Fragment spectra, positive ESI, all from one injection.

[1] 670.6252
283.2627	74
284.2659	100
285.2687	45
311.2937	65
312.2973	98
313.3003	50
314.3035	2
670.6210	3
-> The ion is C41H82NO5+. What was isolated is the M+2 isotope of that ion. Retention 12.3 min.

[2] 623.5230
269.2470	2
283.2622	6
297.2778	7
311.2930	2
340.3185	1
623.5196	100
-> Best ion formula, uncertain: C36H72NaO6+. This ion alone may not settle the call. (p = 0.62). Retention 13.0 min.
Fragment ions: 269.2470 C17H33O2+ | 283.2622 C18H35O2+ | 297.2778 C19H37O2+ | 311.2930 C20H39O2+ | 623.5196 precursor

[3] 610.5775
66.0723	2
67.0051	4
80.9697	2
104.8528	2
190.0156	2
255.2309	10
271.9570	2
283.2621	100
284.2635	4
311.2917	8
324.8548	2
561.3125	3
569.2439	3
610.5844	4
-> The ion is C38H76NO4+. This scan alone may not settle the call. (p = 0.92). Retention 12.2 min.
Structure candidates for C38H76NO4 [M]+, most likely first: bis(2-hexadecanoyloxyethyl)-dimethylazanium, CCCCCCCCCCCCCCCC(=O)OCC[N+](C)(C)CCOC(=O)CCCCCCCCCCCCCCC (0.29) | none of these (0.71)
Fragment ions: 255.2309 C16H31O2+ | 283.2621 C18H35O2+

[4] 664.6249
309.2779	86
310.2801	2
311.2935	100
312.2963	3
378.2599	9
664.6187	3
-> Best ion formula, uncertain: C42H82NO4+. This scan alone may not settle the call. (p = 0.73). Retention 12.8 min.
Fragment ions: 309.2779 C20H37O2+ | 311.2935 C20H39O2+ | 664.6187 precursor

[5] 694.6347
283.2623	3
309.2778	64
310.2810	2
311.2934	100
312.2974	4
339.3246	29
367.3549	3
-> Best ion formula, uncertain: C43H84NO5+. (p = 0.77). Retention 12.3 min.
Fragment ions: 309.2778 C20H37O2+ | 311.2934 C20H39O2+ | 339.3246 C22H43O2+

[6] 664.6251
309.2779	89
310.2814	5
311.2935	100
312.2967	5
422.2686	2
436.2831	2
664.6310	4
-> Tentative formulas, best first: C42H82NO4+, score 0.87. Assuming C42H82NO4+: assigned ions: 311.2935 C20H39O2+, 309.2779 C20H37O2+. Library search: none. Retention 12.5 min.

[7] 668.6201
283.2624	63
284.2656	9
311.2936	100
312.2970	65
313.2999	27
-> Best ion formula, uncertain: C41H82NO5+. Retention 13.5 min.
Fragment ions: 283.2624 C18H35O2+ | 311.2936 C20H39O2+

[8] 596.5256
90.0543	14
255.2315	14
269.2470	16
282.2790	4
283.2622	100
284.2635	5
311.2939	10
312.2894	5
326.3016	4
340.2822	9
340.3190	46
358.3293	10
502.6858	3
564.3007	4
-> Ion C36H70NO5+, likely [M+H]+ of C36H69NO5; structure open. (p = 0.83). Retention 12.1 min.
Fragment ions: 90.0543 C3H8NO2+ | 255.2315 C16H31O2+ | 269.2470 C17H33O2+ | 283.2622 C18H35O2+ | 311.2939 C20H39O2+ | 312.2894 C19H38NO2+ | 340.3190 C21H42NO2+ | 358.3293 C21H44NO3+

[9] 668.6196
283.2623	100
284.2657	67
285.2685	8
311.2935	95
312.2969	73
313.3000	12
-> Best ion formula, uncertain: C41H82NO5+. Retention 12.0 min.
Fragment ions: 283.2623 C18H35O2+ | 311.2935 C20H39O2+

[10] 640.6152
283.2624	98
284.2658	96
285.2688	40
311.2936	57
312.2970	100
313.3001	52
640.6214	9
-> Best ion formula, uncertain: C40H80NO4+. What was isolated is the M+2 isotope of that ion. Retention 12.9 min.

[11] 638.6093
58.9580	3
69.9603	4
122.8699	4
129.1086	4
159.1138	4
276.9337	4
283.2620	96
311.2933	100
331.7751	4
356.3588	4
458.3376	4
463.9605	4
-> Best ion formula, uncertain: C40H80NO4+. This scan alone may not settle the call. (p = 0.83). Retention 12.2 min.
Fragment ions: 283.2620 C18H35O2+ | 311.2933 C20H39O2+

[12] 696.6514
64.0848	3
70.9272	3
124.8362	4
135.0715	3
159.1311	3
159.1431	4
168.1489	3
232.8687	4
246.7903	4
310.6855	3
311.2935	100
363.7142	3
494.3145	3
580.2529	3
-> Best ion formula, uncertain: C43H86NO5+. (p = 0.83). Retention 13.5 min.
Structure candidates for C43H86NO5 [M]+, most likely first: 2-hydroxyethyl-methyl-bis(2-octadecanoyloxyethyl)azanium, CCCCCCCCCCCCCCCCCC(=O)OCC[N+](C)(CCO)CCOC(=O)CCCCCCCCCCCCCCCCC (0.24) | none of these (0.76)
Fragment ions: 311.2935 C20H39O2+

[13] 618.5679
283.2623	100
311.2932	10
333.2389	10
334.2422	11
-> Tentative formulas, best first: C36H76NO6+, score 0.46. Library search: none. Retention 13.1 min.

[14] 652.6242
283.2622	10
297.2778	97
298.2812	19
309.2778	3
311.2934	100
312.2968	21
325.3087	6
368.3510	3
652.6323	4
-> Best ion formula, uncertain: C41H82NO4+. Retention 13.2 min.
Fragment ions: 283.2622 C18H35O2+ | 297.2778 C19H37O2+ | 311.2934 C20H39O2+ | 325.3087 C21H41O2+

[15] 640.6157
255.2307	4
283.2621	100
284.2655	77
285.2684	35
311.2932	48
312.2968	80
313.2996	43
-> Best ion formula, uncertain: C40H80NO4+. What was isolated is the M+2 isotope of that ion. Retention 12.5 min.

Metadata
Source given for the study: environmental samples
MS platform: LTQ Orbitrap Elite
Study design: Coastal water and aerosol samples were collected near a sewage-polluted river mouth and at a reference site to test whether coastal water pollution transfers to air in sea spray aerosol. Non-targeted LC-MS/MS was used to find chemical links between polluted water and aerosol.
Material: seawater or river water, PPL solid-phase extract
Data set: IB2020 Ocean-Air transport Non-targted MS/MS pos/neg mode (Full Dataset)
